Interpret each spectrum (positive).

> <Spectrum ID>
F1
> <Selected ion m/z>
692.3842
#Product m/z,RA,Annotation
89.059,87,C4H9O2+
159.118,39,
173.132,83,C13H17+
177.110,60,
199.149,52,C15H19+
255.209,93,C19H27+
313.250,43,C22H33O+
315.235,44,
455.280,67,
575.319,48,C32H47O9+ loss of CH11NO5
577.300,51,C31H45O10+ loss of C2H13NO4
615.337,47,C31H51O12+ loss of C2H7NO2
635.343,76,
636.351,44,
637.325,86,C29H51NO14+•
689.442,100,
690.447,71,
692.387,61,C33H58NO14+ precursor
END
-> Ion formula probably C33H58NO14+. This scan alone may not settle the call. (p = 0.84). tR 6.1 min.

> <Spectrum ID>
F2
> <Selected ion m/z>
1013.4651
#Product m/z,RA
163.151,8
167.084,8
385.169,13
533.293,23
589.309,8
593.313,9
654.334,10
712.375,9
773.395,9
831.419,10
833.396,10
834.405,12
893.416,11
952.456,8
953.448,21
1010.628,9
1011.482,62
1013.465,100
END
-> Mass differences fit C6H12O6 to 833.396. Formula: undetermined. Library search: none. tR 6.1 min.

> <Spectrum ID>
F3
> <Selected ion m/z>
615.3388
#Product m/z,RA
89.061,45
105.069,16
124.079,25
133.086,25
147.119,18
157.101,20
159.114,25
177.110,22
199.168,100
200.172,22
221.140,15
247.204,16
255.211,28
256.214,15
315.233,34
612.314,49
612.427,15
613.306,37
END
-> Ion formula probably C31H51O12+. This scan alone may not settle the call. tR 6.1 min.

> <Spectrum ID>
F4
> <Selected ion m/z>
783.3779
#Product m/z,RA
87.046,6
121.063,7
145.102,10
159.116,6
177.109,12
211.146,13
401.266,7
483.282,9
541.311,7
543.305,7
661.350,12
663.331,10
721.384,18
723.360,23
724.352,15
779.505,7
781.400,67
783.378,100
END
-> Small ions: 159.116 C12H15+, 145.102 C11H13+. Formula: undetermined. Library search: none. tR 6.1 min.

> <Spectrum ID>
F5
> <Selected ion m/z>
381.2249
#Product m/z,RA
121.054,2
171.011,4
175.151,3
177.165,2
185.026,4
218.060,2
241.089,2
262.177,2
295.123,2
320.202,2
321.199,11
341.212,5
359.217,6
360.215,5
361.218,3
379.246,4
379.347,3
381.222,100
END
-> Ion formula probably C19H34NaO6+. This scan alone may not settle the call. tR 6.1 min.

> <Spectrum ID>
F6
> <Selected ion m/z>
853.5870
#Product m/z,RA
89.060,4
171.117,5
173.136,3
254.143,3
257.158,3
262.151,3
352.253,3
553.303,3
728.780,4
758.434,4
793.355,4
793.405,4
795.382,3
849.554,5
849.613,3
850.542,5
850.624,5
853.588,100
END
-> Ion formula probably C42H86NaO15+. This ion alone may not settle the call. tR 6.1 min.

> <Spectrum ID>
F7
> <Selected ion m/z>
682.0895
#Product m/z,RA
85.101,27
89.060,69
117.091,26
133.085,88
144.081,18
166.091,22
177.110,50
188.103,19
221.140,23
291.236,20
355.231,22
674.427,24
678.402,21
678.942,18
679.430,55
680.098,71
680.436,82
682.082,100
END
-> Small ions: 144.081 C10H10N+, 117.091 C6H13O2+, 89.060 C4H9O2+, 85.101 C6H13+. Possible markers: 89.060 (polyethylene glycol unit). Formula: undetermined. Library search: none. tR 6.1 min.

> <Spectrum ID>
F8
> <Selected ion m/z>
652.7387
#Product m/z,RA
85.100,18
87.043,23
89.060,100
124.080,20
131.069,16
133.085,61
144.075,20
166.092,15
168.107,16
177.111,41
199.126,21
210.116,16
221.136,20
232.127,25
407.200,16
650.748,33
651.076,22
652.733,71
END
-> Small ions: 89.060 C4H9O2+, 87.043 C4H7O2+. Possible markers: 89.060 (polyethylene glycol unit). Formula: undetermined. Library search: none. tR 6.1 min.

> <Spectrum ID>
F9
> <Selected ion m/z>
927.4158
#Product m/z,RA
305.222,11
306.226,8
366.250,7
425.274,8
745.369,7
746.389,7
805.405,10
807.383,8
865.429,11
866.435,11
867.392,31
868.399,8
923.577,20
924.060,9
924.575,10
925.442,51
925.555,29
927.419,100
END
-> Mass differences fit C2H4O2 to 867.392. Formula: undetermined. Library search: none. tR 6.1 min.

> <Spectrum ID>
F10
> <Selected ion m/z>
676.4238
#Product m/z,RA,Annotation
85.101,18,C6H13+
87.043,15,C4H7O2+
89.059,68,C4H9O2+
117.090,18,C6H13O2+
124.081,17,
133.086,100,
134.088,15,
146.095,16,
175.096,20,C8H15O4+
177.111,65,
221.137,39,C10H21O5+
243.154,15,
247.206,17,C17H27O+
255.208,25,
291.232,17,C19H31O2+
315.228,17,
555.319,23,
673.449,20,
END
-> Likely formula C34H58O12 ([M+NH4]+, ion C34H62NO12+). This scan alone may not settle the call. (p = 0.72). tR 6.1 min.

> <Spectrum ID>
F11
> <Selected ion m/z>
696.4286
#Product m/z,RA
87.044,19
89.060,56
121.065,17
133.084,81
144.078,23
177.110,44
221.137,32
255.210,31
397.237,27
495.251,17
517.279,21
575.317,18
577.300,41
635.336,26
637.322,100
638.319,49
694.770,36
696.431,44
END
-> Small ions: 121.065 C8H9O+, 89.060 C4H9O2+, 87.044 C4H7O2+. Possible markers: 89.060 (polyethylene glycol unit). Formula: undetermined. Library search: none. tR 6.1 min.

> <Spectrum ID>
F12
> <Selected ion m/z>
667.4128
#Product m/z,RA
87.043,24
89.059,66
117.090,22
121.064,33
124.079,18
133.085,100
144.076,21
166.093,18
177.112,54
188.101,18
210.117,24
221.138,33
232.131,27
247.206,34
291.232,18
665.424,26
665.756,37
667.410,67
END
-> Small ions: 144.076 C5H10N3O2+, 89.059 C4H9O2+, 87.043 C4H7O2+. Possible markers: 89.059 (polyethylene glycol unit). Formula: undetermined. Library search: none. tR 6.2 min.

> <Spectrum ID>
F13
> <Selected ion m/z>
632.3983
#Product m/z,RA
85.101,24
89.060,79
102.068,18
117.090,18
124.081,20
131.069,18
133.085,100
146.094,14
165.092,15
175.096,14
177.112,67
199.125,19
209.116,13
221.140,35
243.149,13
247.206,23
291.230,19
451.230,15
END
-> Small ions: 89.060 C4H9O2+, 85.101 C6H13+. Possible markers: 89.060 (polyethylene glycol unit). Formula: undetermined. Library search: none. tR 6.2 min.

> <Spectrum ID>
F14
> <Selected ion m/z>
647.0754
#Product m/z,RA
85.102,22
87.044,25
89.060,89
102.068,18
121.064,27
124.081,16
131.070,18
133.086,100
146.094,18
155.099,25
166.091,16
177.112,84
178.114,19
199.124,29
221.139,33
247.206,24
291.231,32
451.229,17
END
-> Small ions: 89.060 C4H9O2+, 87.044 C4H7O2+, 85.102 C6H13+. Possible markers: 89.060 (polyethylene glycol unit). Formula: undetermined. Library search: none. tR 6.2 min.

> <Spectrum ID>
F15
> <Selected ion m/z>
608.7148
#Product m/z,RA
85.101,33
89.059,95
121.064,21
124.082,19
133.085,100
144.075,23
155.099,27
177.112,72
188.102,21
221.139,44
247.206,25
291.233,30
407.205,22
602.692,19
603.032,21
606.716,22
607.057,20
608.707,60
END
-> Small ions: 89.059 C4H9O2+, 85.101 C6H13+. Possible markers: 89.059 (polyethylene glycol unit). Formula: undetermined. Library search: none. tR 6.2 min.

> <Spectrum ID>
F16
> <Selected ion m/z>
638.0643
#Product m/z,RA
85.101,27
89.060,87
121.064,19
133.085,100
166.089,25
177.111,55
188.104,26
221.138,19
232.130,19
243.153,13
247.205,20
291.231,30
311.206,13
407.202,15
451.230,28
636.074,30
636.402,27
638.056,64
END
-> Small ions: 89.060 C4H9O2+, 85.101 C6H13+. Possible markers: 89.060 (polyethylene glycol unit). Formula: undetermined. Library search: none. tR 6.2 min.

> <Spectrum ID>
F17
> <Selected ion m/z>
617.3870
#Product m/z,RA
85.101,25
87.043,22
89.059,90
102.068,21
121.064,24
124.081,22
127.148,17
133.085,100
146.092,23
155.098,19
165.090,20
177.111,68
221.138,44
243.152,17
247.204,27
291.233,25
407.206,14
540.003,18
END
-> Small ions: 127.148 C9H19+, 89.059 C4H9O2+, 87.043 C4H7O2+, 85.101 C6H13+. Possible markers: 89.059 (polyethylene glycol unit). Formula: undetermined. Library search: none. tR 6.2 min.

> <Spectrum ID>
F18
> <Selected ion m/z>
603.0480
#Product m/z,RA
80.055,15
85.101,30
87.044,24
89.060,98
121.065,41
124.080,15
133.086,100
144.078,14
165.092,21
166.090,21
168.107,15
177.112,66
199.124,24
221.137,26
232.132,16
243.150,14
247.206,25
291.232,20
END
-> Small ions: 121.065 C8H9O+, 89.060 C4H9O2+, 87.044 C4H7O2+, 85.101 C6H13+. Possible markers: 89.060 (polyethylene glycol unit). Formula: undetermined. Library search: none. tR 6.2 min.

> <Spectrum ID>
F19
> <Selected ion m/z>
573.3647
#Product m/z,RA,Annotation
85.100,22,C6H13+
87.043,15,C4H7O2+
89.060,78,C4H9O2+
102.068,16,
121.064,22,C8H9O+
124.081,17,
133.085,100,
146.093,20,
155.099,30,
165.091,23,C10H13O2+
168.106,12,
177.112,80,
199.126,16,
221.139,25,C10H21O5+
227.201,12,C14H27O2+
243.152,15,
247.205,17,C17H27O+
291.229,19,
END
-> Likely formula C30H52O10 ([M+H]+, ion C30H53O10+). (p = 0.85). tR 6.2 min.

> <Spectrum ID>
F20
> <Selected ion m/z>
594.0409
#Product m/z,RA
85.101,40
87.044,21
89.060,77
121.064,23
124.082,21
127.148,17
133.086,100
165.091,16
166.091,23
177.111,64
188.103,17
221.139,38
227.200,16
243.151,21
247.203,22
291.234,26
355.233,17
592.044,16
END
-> Small ions: 127.148 C9H19+, 89.060 C4H9O2+, 87.044 C4H7O2+, 85.101 C6H13+. Possible markers: 89.060 (polyethylene glycol unit). Formula: undetermined. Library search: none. tR 6.2 min.

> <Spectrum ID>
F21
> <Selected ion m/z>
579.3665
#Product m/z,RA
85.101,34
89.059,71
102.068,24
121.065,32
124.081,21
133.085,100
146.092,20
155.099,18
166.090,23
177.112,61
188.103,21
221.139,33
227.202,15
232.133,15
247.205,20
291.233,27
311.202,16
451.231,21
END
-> Small ions: 121.065 C8H9O+, 89.059 C4H9O2+, 85.101 C6H13+. Possible markers: 89.059 (polyethylene glycol unit). Formula: undetermined. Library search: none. tR 6.2 min.

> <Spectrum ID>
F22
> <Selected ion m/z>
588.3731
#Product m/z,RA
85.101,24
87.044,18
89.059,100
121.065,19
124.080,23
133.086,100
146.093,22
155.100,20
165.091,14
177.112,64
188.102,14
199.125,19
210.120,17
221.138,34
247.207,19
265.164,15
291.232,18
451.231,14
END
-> Small ions: 121.065 C8H9O+, 89.059 C4H9O2+, 87.044 C4H7O2+, 85.101 C6H13+. Possible markers: 89.059 (polyethylene glycol unit). Formula: undetermined. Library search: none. tR 6.2 min.

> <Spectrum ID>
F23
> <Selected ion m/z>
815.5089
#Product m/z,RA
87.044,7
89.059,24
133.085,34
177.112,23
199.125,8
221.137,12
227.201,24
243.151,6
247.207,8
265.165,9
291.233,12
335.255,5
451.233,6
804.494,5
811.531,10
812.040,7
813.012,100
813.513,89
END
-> Small ions: 89.059 C4H9O2+, 87.044 C4H7O2+. Possible markers: 89.059 (polyethylene glycol unit). Formula: undetermined. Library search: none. tR 6.2 min.

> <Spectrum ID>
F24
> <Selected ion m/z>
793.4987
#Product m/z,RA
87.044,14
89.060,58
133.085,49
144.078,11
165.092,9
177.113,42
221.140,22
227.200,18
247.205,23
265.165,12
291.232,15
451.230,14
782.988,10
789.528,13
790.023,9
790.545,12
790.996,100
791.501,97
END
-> Small ions: 165.092 C10H13O2+, 89.060 C4H9O2+, 87.044 C4H7O2+. Possible markers: 89.060 (polyethylene glycol unit). Formula: undetermined. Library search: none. tR 6.2 min.

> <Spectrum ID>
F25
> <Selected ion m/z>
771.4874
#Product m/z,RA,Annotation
85.102,11,C6H13+
87.044,14,C4H7O2+
89.060,39,C4H9O2+
121.063,9,C6H10NaO+
124.082,6,
127.147,7,C9H19+
133.086,52,
177.112,32,
199.127,11,
221.138,15,C10H21O5+
227.201,20,C14H27O2+
243.152,13,
247.206,25,C17H27O+
265.163,16,C12H25O6+
291.231,19,C19H31O2+
451.229,10,C22H36NaO8+
768.985,100,
769.486,88,
END
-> Ion formula probably C39H72NaO13+. This scan alone may not settle the call. (p = 0.71). tR 6.2 min.
Chance of each structure for C39H72O13 [M+Na]+: CCCCCCCCCc1ccc(OCCOCCOCCOCCOCCOCCOCCOCCOCCOCCOCCOCCO)cc1, p=30%; CCCCCCC(C)(C)c1ccc(OCCOCCOCCOCCOCCOCCOCCOCCOCCOCCOCCOCCO)cc1, p=5%; other, p=65%

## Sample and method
Organism or sample type: Homo sapiens
Instrument: maXis
Study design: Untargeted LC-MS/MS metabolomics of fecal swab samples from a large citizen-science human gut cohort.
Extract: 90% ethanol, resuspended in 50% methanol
Material: feces
Clinical group: unhealthy (not otherwise specified)
Dataset: AmericanGut3K dataset
